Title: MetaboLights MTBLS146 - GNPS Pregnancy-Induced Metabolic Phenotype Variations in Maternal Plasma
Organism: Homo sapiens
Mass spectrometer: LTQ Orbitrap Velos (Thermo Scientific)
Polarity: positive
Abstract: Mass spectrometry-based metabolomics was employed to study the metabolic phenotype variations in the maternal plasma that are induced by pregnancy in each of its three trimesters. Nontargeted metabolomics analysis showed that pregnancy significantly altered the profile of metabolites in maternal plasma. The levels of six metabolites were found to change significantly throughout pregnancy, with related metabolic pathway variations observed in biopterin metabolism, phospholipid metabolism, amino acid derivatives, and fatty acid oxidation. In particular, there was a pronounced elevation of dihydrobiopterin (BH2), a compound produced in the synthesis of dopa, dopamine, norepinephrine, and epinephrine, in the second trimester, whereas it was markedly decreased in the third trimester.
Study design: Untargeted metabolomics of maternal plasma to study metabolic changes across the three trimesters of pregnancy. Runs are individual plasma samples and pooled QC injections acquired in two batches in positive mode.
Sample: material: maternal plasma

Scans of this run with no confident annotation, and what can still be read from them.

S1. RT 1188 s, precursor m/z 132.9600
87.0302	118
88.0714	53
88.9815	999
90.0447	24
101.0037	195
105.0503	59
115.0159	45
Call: Reads as inorganic or metal-containing ion. A better scan would help confirm this.

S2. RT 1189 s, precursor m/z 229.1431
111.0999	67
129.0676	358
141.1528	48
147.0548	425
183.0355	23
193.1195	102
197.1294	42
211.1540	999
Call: Composition C12H21O4+; not identified further. A better scan would help confirm this. Much of the strong signal is not assigned to this ion.

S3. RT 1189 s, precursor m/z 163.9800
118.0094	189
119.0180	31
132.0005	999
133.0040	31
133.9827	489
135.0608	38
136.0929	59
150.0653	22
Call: Reads as inorganic or metal-containing ion. A better scan would help confirm this.

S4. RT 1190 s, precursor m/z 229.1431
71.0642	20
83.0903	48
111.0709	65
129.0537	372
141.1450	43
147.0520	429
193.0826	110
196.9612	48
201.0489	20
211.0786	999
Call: Tentative composition C12H21O4+. A better scan would help confirm this. Much of the strong signal is not assigned to this ion.

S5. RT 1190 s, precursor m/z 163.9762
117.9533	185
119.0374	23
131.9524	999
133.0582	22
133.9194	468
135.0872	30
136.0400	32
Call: Reads as inorganic or metal-containing ion. A better scan would help confirm this.

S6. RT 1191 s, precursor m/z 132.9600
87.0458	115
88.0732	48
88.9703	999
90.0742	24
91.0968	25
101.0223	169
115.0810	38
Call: Reads as inorganic or metal-containing ion. A better scan would help confirm this.

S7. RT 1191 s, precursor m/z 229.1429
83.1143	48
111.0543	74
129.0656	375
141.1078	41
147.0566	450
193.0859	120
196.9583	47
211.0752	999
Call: Composition C12H21O4+; not identified further. A better scan would help confirm this. Much of the strong signal is not assigned to this ion.

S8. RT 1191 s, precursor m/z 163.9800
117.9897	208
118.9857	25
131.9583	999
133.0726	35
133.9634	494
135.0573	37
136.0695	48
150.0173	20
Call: Reads as inorganic or metal-containing ion. A better scan would help confirm this.

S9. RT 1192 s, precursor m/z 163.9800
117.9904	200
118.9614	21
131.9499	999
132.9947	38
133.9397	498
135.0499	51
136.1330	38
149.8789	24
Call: Reads as iron adduct ion (FeC6H6NO+). A better scan would help confirm this.

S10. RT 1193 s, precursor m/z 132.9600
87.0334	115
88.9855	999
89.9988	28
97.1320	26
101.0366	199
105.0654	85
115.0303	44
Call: Reads as inorganic or metal-containing ion. A better scan would help confirm this.

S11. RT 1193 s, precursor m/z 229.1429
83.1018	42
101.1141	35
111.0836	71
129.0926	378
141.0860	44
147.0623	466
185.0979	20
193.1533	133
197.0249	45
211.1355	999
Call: Tentative composition C12H21O4+. A better scan would help confirm this.

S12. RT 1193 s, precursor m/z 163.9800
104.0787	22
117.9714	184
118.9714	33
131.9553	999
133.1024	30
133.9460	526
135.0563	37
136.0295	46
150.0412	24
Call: Reads as inorganic or metal-containing ion. A better scan would help confirm this.

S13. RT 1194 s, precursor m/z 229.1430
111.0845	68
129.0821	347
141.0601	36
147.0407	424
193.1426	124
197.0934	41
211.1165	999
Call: Tentative composition C12H21O4+. A better scan would help confirm this. Much of the strong signal is not assigned to this ion.

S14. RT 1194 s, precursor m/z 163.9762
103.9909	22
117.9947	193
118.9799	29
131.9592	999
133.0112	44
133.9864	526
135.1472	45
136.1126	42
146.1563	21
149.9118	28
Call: Reads as inorganic or metal-containing ion. A better scan would help confirm this.

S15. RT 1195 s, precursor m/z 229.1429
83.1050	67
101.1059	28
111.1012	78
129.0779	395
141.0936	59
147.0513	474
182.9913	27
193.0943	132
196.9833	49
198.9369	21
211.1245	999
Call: Composition C12H21O4+; not identified further. A better scan would help confirm this. Much of the strong signal is not assigned to this ion.

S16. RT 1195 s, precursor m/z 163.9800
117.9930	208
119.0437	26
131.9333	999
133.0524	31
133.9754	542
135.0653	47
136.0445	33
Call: Reads as inorganic or metal-containing ion. A better scan would help confirm this.

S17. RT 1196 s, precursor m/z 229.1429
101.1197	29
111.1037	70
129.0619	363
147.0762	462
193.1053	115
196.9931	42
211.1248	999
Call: Ion C12H21O4+, likely [M+H]+ of C12H20O4; structure open. Much of the strong signal is not assigned to this ion.

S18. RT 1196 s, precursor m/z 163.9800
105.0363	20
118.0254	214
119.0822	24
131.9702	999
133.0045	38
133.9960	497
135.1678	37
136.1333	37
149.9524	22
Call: Reads as inorganic or metal-containing ion. A better scan would help confirm this.

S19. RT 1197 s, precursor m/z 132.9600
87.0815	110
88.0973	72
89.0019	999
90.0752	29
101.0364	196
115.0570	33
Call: Reads as inorganic or metal-containing ion. A better scan would help confirm this.
